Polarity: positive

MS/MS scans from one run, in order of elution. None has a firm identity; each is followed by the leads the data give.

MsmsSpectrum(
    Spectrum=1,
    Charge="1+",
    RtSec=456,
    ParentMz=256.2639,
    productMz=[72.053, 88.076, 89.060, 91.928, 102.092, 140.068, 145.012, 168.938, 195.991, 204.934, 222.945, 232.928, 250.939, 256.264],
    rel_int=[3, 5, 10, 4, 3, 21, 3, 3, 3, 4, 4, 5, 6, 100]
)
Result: The ion is C16H34NO+. This scan alone may not settle the call.

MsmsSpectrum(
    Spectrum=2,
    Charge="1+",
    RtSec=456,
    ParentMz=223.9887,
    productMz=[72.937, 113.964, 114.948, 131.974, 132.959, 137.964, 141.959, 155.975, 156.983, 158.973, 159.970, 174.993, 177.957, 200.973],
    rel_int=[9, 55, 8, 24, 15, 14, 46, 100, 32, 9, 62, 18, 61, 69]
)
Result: Likely inorganic or metal-containing ion. Estimated probability 0.80.

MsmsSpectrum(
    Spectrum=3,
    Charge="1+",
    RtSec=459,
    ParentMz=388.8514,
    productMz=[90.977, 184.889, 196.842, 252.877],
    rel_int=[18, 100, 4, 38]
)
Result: Likely inorganic or metal-containing ion. Estimated probability 0.80.

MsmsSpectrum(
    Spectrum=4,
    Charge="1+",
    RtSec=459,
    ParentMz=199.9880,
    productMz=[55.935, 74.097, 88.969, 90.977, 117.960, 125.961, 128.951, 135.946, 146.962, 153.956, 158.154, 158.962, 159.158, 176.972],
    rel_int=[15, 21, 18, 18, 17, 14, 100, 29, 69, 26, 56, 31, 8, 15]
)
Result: Reads as iron adduct ion (FeC5H8N2O3+). Estimated probability 0.93.

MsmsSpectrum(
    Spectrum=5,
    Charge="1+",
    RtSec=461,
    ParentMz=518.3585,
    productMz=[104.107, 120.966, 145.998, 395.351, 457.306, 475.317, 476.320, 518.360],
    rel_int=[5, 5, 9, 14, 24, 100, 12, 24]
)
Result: Probably LPE O-20:0, C25H54NO6P, as [M+Na]+. Estimated probability 0.78.
Assigned peaks: 104.107 C5H14NO+; 145.998 C2H6NNaO3P+; 395.351 C23H48NaO3+; 457.306 C23H47NaO5P+ (C2H7NO lost); 475.317 C23H49NaO6P+ (C2H5N lost); 518.360 C25H54NNaO6P+ precursor

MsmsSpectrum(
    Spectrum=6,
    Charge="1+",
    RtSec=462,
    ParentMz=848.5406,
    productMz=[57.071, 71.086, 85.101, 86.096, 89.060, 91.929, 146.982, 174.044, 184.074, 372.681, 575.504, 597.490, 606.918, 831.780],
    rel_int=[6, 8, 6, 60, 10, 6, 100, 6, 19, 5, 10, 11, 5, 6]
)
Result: Low-mass fragments fit 89.060 C4H9O2+, 86.096 C5H12N+, 85.101 C6H13+, 71.086 C5H11+, 57.071 C4H9+. No formula scored well. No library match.

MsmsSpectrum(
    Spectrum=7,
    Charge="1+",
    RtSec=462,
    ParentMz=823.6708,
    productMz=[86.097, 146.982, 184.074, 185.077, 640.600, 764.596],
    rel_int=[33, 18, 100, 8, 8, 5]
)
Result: Best ion formula, uncertain: C46H93N2NaO6P+. Estimated probability 0.58.
Assigned peaks: 86.097 C5H12N+; 146.982 C2H5NaO4P+; 640.600 C41H79NNaO2+; 764.596 C43H84NNaO6P+ (C3H9N lost)

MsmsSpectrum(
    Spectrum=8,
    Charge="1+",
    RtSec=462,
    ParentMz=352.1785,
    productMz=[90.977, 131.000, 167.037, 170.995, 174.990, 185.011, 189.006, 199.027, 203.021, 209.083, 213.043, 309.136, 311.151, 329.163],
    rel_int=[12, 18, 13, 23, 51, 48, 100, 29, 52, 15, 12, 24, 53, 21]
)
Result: Likely metal adduct ion. Estimated probability 0.76.

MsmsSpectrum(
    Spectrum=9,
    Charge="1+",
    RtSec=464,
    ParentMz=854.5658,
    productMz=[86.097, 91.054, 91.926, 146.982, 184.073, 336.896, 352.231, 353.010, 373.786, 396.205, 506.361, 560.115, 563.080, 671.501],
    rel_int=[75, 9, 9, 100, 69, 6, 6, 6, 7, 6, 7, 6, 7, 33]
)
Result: A weak lead: PC 40:7, C48H82NO8P, [M+Na]+. Estimated probability 0.58.
Assigned peaks: 86.097 C5H12N+; 91.054 C7H7+; 146.982 C2H5NaO4P+

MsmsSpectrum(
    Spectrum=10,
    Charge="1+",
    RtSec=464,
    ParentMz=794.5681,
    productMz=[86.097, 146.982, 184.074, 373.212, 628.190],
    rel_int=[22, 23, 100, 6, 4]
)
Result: Best ion formula, uncertain: C45H81NO8P+.
Assigned peaks: 86.097 C5H12N+; 184.074 C5H15NO4P+

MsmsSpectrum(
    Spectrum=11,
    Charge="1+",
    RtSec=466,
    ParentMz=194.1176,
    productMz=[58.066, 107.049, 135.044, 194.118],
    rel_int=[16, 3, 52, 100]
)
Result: Tentatively (4-carboxyphenyl)methyl-trimethylazanium, C[N+](C)(C)Cc1ccc(C(=O)O)cc1 (C11H16NO2, [M]+). Estimated probability 0.58.
Assigned peaks: 58.066 C3H8N+; 107.049 C7H7O+ (C4H9NO lost); 135.044 C8H7O2+ (C3H9N lost); 194.118 C11H16NO2+ precursor
Structure candidates for C11H16NO2 [M]+, most likely first: 58% (4-carboxyphenyl)methyl-trimethylazanium, C[N+](C)(C)Cc1ccc(C(=O)O)cc1; 6% (3-carboxyphenyl)methyl-trimethylazanium, C[N+](C)(C)Cc1cccc(C(=O)O)c1; 36% none of these

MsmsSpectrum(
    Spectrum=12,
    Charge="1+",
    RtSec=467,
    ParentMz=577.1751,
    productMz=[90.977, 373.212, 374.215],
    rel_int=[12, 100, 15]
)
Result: Candidate ion formulas, none certain: C27H34N2O8PS+, score 0.09. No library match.

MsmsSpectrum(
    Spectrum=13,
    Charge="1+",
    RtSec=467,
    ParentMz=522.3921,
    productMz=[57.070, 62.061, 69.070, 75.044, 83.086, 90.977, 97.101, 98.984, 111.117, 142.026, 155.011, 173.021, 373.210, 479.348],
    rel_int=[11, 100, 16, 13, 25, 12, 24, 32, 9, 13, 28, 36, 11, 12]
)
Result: A weak lead: LPE O-22:1, C27H56NO6P, [M+H]+. Estimated probability 0.54.
Assigned peaks: 57.070 C4H9+; 62.061 C2H8NO+; 69.070 C5H9+; 75.044 C3H7O2+; 83.086 C6H11+; 97.101 C7H13+; 98.984 H4O4P+; 111.117 C8H15+; 142.026 C2H9NO4P+; 155.011 C3H8O5P+; 173.021 C3H10O6P+

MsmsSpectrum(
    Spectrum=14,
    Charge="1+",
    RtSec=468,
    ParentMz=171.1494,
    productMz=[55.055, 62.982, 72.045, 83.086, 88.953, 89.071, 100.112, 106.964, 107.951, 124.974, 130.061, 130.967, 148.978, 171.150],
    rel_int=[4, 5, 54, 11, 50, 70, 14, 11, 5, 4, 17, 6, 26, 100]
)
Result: C9H19N2O+; most likely C9H18N2O as [M+H]+. No structure assigned. Estimated probability 0.88.
Assigned peaks: 55.055 C4H7+; 72.045 C3H6NO+ (C6H13N lost); 83.086 C6H11+ (C3H8N2O lost); 89.071 C3H9N2O+ (C6H10 lost); 100.112 C6H14N+ (C3H5NO lost); 171.150 C9H19N2O+ precursor
Structure candidates for C9H18N2O [M+H]+, most likely first: 32% 3-Cyclohexyl-1,1-dimethylurea, CN(C)C(=O)NC1CCCCC1; 4% 1-Cyclohexyl-3-ethylurea, CCNC(=O)NC1CCCCC1; 64% none of these

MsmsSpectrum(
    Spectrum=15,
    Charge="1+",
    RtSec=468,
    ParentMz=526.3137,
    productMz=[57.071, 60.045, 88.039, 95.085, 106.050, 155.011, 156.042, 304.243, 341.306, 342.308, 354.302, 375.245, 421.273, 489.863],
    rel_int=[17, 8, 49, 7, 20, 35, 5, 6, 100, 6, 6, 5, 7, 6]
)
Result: A weak lead: LPS 18:0, C24H48NO9P, [M+H]+. Estimated probability 0.67.
Assigned peaks: 57.071 C4H9+; 60.045 C2H6NO+; 88.039 C3H6NO2+; 95.085 C7H11+; 106.050 C3H8NO3+; 155.011 C3H8O5P+; 156.042 C3H11NO4P+; 341.306 C21H41O3+; 354.302 C21H40NO3+; 421.273 C21H42O6P+

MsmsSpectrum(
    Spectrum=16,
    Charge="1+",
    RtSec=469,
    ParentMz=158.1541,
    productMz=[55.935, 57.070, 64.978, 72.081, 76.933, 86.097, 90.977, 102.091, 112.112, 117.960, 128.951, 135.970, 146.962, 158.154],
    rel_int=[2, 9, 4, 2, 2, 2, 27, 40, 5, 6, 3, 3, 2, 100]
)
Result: C9H20NO+; most likely C9H19NO as [M+H]+. No structure assigned. Estimated probability 0.89.
Assigned peaks: 57.070 C4H9+; 72.081 C4H10N+ (C5H10O lost); 86.097 C5H12N+ (C4H8O lost); 102.091 C5H12NO+ (C4H8 lost); 112.112 C7H14N+ (C2H6O lost); 158.154 C9H20NO+ precursor

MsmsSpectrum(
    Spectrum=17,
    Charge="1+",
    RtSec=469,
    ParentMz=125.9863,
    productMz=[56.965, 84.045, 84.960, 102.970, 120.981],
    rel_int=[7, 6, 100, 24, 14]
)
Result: Reads as calcium adduct ion (CaC3H4NO2+). Estimated probability 0.65.

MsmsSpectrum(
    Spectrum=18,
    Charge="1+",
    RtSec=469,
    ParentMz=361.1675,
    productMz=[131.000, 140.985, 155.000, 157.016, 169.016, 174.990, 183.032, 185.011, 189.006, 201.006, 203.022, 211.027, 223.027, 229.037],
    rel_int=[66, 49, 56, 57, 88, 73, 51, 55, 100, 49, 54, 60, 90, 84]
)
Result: Reads as nickel adduct ion (NiC17H35O2S+). Estimated probability 0.69.

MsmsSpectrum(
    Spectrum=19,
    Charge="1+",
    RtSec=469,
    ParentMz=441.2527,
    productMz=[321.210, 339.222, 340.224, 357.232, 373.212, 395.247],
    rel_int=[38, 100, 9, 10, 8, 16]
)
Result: Precursor loses CH2O2 to 395.247. Candidate ion formulas, none certain: C21H37N4O4S+, score 0.26. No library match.

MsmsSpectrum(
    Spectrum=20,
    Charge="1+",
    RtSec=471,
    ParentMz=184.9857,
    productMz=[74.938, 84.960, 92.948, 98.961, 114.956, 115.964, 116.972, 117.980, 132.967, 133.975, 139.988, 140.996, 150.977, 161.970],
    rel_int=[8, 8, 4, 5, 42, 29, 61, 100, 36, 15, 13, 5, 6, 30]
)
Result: Likely inorganic or metal-containing ion. Estimated probability 0.80.

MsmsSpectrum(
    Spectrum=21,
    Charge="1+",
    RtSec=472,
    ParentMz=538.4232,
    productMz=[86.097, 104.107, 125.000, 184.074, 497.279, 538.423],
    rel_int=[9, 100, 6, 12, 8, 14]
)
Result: C28H61NO6P+; most likely C28H60NO6P as [M+H]+. No structure assigned. Class: Glycerophospholipids. Estimated probability 0.87.
Assigned peaks: 86.097 C5H12N+; 104.107 C5H14NO+; 125.000 C2H6O4P+; 184.074 C5H15NO4P+; 538.423 C28H61NO6P+ precursor

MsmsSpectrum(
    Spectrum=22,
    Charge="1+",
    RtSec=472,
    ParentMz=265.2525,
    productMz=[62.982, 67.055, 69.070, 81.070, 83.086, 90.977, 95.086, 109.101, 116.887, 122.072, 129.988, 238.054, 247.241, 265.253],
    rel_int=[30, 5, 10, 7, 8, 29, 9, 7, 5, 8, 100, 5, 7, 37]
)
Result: The ion is C18H33O+. This scan alone may not settle the call. Some main peaks are unassigned, so the spectrum may be mixed.

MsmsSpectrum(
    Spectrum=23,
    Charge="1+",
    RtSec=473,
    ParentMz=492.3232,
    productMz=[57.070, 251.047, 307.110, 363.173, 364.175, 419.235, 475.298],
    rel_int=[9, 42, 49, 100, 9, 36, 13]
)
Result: Tentatively bis(2,4-ditert-butylphenyl) hydrogen phosphate, CC(C)(C)c1ccc(OP(=O)(O)Oc2ccc(C(C)(C)C)cc2C(C)(C)C)c(C(C)(C)C)c1 (C28H43O4P, [M+NH4]+). Estimated probability 0.64.
Assigned peaks: 57.070 C4H9+; 251.047 C12H12O4P+; 307.110 C16H20O4P+; 363.173 C20H28O4P+; 419.235 C24H36O4P+ (C4H11N lost); 475.298 C28H44O4P+ (NH3 lost)
Structure candidates for C28H43O4P [M+NH4]+, most likely first: 64% bis(2,4-ditert-butylphenyl) hydrogen phosphate, CC(C)(C)c1ccc(OP(=O)(O)Oc2ccc(C(C)(C)C)cc2C(C)(C)C)c(C(C)(C)C)c1; 4% bis(2,6-ditert-butylphenyl) hydrogen phosphate, CC(C)(C)c1cccc(C(C)(C)C)c1OP(=O)(O)Oc1c(C(C)(C)C)cccc1C(C)(C)C; 3% bis(3,5-ditert-butylphenyl) hydrogen phosphate, CC(C)(C)c1cc(OP(=O)(O)Oc2cc(C(C)(C)C)cc(C(C)(C)C)c2)cc(C(C)(C)C)c1; 29% none of these

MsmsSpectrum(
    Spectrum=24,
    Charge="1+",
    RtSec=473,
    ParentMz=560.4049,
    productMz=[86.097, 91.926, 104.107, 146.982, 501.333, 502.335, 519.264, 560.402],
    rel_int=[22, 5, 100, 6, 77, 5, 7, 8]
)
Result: Probably LPC O-20:0, C28H60NO6P, as [M+Na]+. Estimated probability 0.78.
Assigned peaks: 86.097 C5H12N+; 104.107 C5H14NO+; 146.982 C2H5NaO4P+; 501.333 C25H51NaO6P+ (C3H9N lost); 560.402 C28H60NNaO6P+ precursor

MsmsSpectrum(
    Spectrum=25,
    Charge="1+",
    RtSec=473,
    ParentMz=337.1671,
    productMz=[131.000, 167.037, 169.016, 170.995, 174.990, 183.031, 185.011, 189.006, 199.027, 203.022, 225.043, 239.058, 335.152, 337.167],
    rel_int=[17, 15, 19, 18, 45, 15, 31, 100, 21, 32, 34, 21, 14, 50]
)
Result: Likely metal adduct ion. Estimated probability 0.88.

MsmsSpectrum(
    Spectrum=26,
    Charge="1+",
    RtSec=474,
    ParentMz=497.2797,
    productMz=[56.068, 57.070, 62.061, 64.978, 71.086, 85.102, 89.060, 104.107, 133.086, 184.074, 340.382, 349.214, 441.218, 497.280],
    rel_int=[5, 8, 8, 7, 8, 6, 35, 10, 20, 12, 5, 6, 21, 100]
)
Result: Precursor loses C4H8 to 441.218. Low-mass fragments fit 104.107 C5H14NO+, 89.060 C4H9O2+, 85.102 C6H13+, 71.086 C5H11+, 62.061 C2H8NO+, 57.070 C4H9+. Possible markers: 104.107 (choline), 89.060 (polyethylene glycol unit). Candidate ion formulas, none certain: C24H41N4O5S+, score 0.09. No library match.

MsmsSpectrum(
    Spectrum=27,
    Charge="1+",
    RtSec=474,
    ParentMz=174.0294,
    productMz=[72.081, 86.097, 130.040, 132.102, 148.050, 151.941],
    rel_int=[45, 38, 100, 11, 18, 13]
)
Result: Precursor loses CO2 to 130.040. Low-mass fragments fit 130.040 C7H4N3+. No formula scored well. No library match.

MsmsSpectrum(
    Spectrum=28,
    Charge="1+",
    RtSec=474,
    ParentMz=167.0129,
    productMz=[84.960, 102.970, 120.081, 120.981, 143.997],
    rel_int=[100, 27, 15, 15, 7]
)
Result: Reads as calcium adduct ion (CaC5H7N2O2+). Estimated probability 0.86.

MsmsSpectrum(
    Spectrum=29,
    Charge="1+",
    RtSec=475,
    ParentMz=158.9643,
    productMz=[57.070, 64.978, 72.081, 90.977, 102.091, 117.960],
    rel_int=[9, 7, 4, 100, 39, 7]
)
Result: Likely inorganic or metal-containing ion. This scan alone may not settle the call. Estimated probability 0.78.
